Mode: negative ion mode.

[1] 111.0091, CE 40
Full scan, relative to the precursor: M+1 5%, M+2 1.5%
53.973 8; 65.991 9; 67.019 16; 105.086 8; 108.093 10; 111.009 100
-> C5H3O3-; most likely C5H4O3 as [M-H]-. No structure assigned. RT = 35 s

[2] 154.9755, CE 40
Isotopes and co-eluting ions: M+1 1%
78.959 100 O3P- metaphosphate; 96.970 21 H2O4P- dihydrogen phosphate; 154.976 4 C2H4O6P- (precursor)
-> [M-H]- of C2H5O6P, probably 2-Phosphoglycolic Acid, O=C(O)COP(=O)(O)O. Class: Organic phosphoric acids and derivatives. Estimated probability 0.82. RT = 36 s.
Ranked candidates for C2H5O6P [M-H]-: 2-Phosphoglycolic Acid, O=C(O)COP(=O)(O)O (0.82) | something else (0.18)

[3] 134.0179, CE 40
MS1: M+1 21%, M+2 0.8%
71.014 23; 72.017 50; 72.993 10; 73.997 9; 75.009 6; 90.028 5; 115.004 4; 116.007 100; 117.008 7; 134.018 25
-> The ion is C4H5O5-. What was isolated is the M+1 isotope of that ion. RT = 35 s

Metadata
Organism: Homo sapiens
MS platform: Thermo Q Exactive HF-X Orbitrap
This injection: treatment: untreated control; method: reversed phase C18, negative mode; material: monocytes (cultured cells); chromatography: Reversed phase; ACQUITY UPLC BEH C18 (100 x 2.1mm,1.7um); sample source: Cultured cells
Project: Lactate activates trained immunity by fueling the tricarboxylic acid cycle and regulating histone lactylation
